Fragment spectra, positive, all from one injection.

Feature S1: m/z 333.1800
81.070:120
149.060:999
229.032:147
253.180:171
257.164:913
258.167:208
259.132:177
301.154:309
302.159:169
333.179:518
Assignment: Ion formula probably C18H25N2O4+. It comes off at 200 s.
Fragment ions: 81.070 C6H9+; 149.060 C9H9O2+; 257.164 C16H21N2O+ (C2H4O3 lost); 259.132 C16H19O3+ (C2H6N2O lost); 301.154 C17H21N2O3+ (CH4O lost); 333.179 C18H25N2O4+ (precursor)

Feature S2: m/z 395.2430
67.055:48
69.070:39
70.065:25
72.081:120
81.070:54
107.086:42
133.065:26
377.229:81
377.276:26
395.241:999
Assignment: By mass alone: 107.086 C8H11+, 81.070 C6H9+, 72.081 C4H10N+, 70.065 C4H8N+, 69.070 C5H9+, 67.055 C5H7+. Possible markers: 70.065 (proline immonium). No formula scored well. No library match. It comes off at 201 s.

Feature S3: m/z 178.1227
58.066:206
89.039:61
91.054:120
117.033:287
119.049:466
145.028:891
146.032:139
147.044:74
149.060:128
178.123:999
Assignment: Likely formula C11H16NO ([M]+, ion C11H16NO+). It comes off at 202 s.

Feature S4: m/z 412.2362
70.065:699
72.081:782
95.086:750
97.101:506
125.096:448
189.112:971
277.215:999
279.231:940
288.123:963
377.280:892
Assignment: By mass alone: 97.101 C7H13+, 95.086 C7H11+, 72.081 C4H10N+, 70.065 C4H8N+. Possible markers: 70.065 (proline immonium). No formula scored well. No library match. It comes off at 203 s.

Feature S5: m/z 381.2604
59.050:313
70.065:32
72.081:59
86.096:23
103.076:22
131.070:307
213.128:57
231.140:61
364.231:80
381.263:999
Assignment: By mass alone: 103.076 C5H11O2+, 86.096 C5H12N+, 72.081 C4H10N+, 70.065 C4H8N+, 59.050 C3H7O+. No formula scored well. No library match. It comes off at 206 s.

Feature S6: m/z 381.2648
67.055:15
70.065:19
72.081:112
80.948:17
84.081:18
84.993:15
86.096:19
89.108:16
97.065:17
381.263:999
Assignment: By mass alone: 97.065 C6H9O+, 89.108 C4H13N2+, 86.096 C5H12N+, 84.081 C5H10N+, 72.081 C4H10N+, 70.065 C4H8N+, 67.055 C5H7+. Possible markers: 86.096 (leucine or isoleucine immonium), 84.081 (lysine or pipecolate immonium), 70.065 (proline immonium). Tentative formulas, best first: C23H33N4O+ (score 0.26, explains 70%). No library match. It comes off at 216 s.

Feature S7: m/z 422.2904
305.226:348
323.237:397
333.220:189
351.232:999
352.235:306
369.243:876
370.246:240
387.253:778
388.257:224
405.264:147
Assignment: Tentatively 3a-7,12-diketo-cholanic-acid, CC(CCC(=O)O)C1CCC2C3C(=O)CC4CC(O)CCC4(C)C3CC(=O)C12C or a related isomer (C24H36O5, [M+NH4]+). Class: Steroids and steroid derivatives. It comes off at 226 s.
Chance of each structure for C24H36O5 [M+NH4]+: 3a-7,12-diketo-cholanic-acid, CC(CCC(=O)O)C1CCC2C3C(=O)CC4CC(O)CCC4(C)C3CC(=O)C12C, p=0.34; 3alpha-Hydroxy-1,7-dioxo-5beta-cholan-24-oic Acid, CC(CCC(=O)O)C1CCC2C3C(=O)CC4CC(O)CC(=O)C4(C)C3CCC12C, p=0.05; CC(CCC(=O)O)C1CCC2C3CC(=O)C4CC(=O)CCC4(C)C3CC(O)C12C, p=0.03; not listed, p=0.58
Fragment ions: 305.226 C23H29+; 323.237 C23H31O+ (CH9NO4 lost); 333.220 C24H29O+ (H11NO4 lost); 351.232 C24H31O2+ (H9NO3 lost); 369.243 C24H33O3+ (2 H2O + NH3 lost); 387.253 C24H35O4+ (H2O + NH3 lost); 405.264 C24H37O5+ (NH3 lost)

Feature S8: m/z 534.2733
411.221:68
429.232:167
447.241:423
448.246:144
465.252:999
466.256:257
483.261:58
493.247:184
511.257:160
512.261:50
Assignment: Tentative formulas, best first: C29H41KN3O4+ (score 0.67, explains 86%); C25H44NO9S+ (score 0.29, explains 86%). Top candidate: [M+K]+ of C29H41N3O4. If C29H41KN3O4+: fragments: 493.247 C27H38KN2O4+, 465.252 C26H38KN2O3+, 447.241 C26H36KN2O2+, 429.232 C26H34KN2O+, 411.221 C26H32KN2+. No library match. It comes off at 244 s.

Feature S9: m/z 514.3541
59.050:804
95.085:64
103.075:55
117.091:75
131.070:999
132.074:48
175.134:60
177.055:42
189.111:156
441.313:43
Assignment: Ion formula probably C24H52NO10+. This scan alone may not settle the call. It comes off at 248 s.
Chance of each structure for C24H48O10 [M+NH4]+: CC(O)COC(C)COC(C)COC(C)COC(C)COC(C)COC(C)COC(C)C(=O)O (in silico), p=0.10; CC(O)COC(C)COC(C)COC(C)C(=O)OC(C)COC(C)COC(C)COC(C)CO, p=0.05; not listed, p=0.85
Fragment ions: 59.050 C3H7O+; 95.085 C7H11+; 103.075 C5H11O2+; 117.091 C6H13O2+; 131.070 C6H11O3+; 175.134 C9H19O3+; 177.055 C10H9O3+; 189.111 C9H17O4+

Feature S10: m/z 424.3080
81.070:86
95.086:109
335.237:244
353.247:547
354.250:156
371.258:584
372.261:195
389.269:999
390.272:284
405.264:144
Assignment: Likely CC(CCC(=O)O)C1CCC2C3C(=O)C(O)C4CC(O)CCC4(C)C3CCC12C or a close isomer (C24H38O5, [M+NH4]+). Class: Steroids and steroid derivatives. It comes off at 253 s.
Chance of each structure for C24H38O5 [M+NH4]+: CC(CCC(=O)O)C1CCC2C3C(=O)C(O)C4CC(O)CCC4(C)C3CCC12C, p=0.14; not listed, p=0.86
Fragment ions: 81.070 C6H9+; 95.086 C7H11+; 335.237 C24H31O+ (H11NO4 lost); 353.247 C24H33O2+ (H9NO3 lost); 371.258 C24H35O3+ (2 H2O + NH3 lost); 389.269 C24H37O4+ (H2O + NH3 lost)

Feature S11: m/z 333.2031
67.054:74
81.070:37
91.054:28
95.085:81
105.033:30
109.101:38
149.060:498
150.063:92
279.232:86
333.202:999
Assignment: By mass alone: 109.101 C8H13+, 95.085 C7H11+, 91.054 C7H7+, 81.070 C6H9+, 67.054 C5H7+. Tentative formulas, best first: C18H30NaO4+ (score 0.11, explains 76%). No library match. It comes off at 258 s.

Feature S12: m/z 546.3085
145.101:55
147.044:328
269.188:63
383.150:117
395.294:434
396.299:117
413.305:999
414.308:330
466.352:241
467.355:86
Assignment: Ion formula C27H48NO8S+; adduct and structure open. This scan alone may not settle the call. It comes off at 264 s.

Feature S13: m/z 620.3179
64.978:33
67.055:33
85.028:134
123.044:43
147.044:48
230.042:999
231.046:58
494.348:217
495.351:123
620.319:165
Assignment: By mass alone: 85.028 C4H5O2+. Tentative formulas, best first: C29H51NO11P+ (score 0.25, explains 100%). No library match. It comes off at 271 s.

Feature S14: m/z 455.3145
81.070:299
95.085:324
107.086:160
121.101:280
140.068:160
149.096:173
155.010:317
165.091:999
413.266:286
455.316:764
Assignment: Ion formula probably C29H43O4+. This ion alone may not settle the call. It comes off at 273 s.
Fragment ions: 81.070 C6H9+; 95.085 C7H11+; 107.086 C8H11+; 121.101 C9H13+; 149.096 C10H13O+; 165.091 C10H13O2+; 413.266 C26H37O4+ (C3H6 lost); 455.316 C29H43O4+ (precursor)

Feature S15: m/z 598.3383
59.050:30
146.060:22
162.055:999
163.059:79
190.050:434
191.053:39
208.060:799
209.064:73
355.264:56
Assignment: Tentative formulas, best first: C31H52NO8S+ (score 0.24, explains 100%). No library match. It comes off at 274 s.

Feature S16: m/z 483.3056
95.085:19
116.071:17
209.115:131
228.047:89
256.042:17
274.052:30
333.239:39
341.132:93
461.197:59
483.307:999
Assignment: Likely formula C28H44O5 ([M+Na]+, ion C28H44NaO5+). It comes off at 286 s.

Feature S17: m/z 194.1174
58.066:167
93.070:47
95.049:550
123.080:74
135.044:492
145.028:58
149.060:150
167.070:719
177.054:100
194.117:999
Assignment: Ion formula C11H16NO2+; adduct and structure open. It comes off at 288 s.
Fragment ions: 58.066 C3H8N+; 93.070 C7H9+; 95.049 C6H7O+ (C5H9NO lost); 123.080 C8H11O+ (C3H5NO lost); 135.044 C8H7O2+ (C3H9N lost); 149.060 C9H9O2+ (C2H7N lost); 194.117 C11H16NO2+ (precursor)

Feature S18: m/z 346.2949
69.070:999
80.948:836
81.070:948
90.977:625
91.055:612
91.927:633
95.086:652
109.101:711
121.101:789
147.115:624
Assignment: Ion formula probably C19H40NO4+. It comes off at 289 s.
Fragment ions: 69.070 C5H9+; 81.070 C6H9+; 91.055 C7H7+; 95.086 C7H11+; 109.101 C8H13+; 121.101 C9H13+

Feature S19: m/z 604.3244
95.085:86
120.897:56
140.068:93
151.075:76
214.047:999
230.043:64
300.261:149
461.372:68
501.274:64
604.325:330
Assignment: Ion formula probably C34H47NNaO7+. This scan alone may not settle the call. It comes off at 292 s.
Chance of each structure for C34H47NO7 [M+Na]+: CC(CCC(=O)O)C1CCC2C3C(O)CC4CC(OC(=O)CC5C(=O)Nc6ccccc65)CCC4(C)C3CC(O)C12C (in silico), p=0.12; not listed, p=0.88
Fragment ions: 95.085 C7H11+; 140.068 C5H11NNaO2+; 151.075 C9H11O2+; 214.047 C10H9NNaO3+; 604.325 C34H47NNaO7+ (precursor)

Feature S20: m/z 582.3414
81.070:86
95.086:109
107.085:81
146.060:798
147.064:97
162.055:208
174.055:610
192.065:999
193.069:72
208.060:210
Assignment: Ion formula probably C34H48NO7+. It comes off at 295 s.
Fragment ions: 81.070 C6H9+; 95.086 C7H11+; 107.085 C8H11+; 146.060 C9H8NO+; 162.055 C9H8NO2+; 174.055 C10H8NO2+; 192.065 C10H10NO3+; 208.060 C10H10NO4+

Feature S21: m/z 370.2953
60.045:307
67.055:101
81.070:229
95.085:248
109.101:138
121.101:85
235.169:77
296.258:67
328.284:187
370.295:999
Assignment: Ion formula probably C21H40NO4+. It comes off at 308 s.
Fragment ions: 60.045 C2H6NO+; 67.055 C5H7+; 81.070 C6H9+; 95.085 C7H11+; 109.101 C8H13+; 121.101 C9H13+; 296.258 C18H34NO2+ (C3H6O2 lost); 328.284 C19H38NO3+ (C2H2O lost); 370.295 C21H40NO4+ (precursor)

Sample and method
Source: Mus musculus
Instrument: Q Exactive
Preparation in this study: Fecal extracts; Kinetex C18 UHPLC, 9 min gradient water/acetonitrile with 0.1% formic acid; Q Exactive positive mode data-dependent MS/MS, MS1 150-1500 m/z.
Strain: C57BL/6N
Method: C18 UHPLC, Q Exactive, positive mode
Material: feces
Project: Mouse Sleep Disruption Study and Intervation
Keywords: Sleep Disruption
